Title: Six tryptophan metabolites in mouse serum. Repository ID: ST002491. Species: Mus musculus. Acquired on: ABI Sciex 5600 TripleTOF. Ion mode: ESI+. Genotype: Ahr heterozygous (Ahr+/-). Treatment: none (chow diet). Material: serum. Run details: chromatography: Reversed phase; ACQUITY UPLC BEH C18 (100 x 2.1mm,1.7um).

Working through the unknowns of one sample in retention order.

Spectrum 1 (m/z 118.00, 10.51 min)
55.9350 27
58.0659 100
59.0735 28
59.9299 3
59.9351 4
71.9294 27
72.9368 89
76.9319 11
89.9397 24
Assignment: Reads as inorganic or metal-containing ion. (p = 0.80)

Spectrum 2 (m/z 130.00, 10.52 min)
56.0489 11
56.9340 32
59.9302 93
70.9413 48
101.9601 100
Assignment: Reads as inorganic or metal-containing ion. (p = 0.80)

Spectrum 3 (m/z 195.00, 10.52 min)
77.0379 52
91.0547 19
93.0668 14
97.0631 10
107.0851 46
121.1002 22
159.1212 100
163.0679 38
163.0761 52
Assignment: Not annotated.
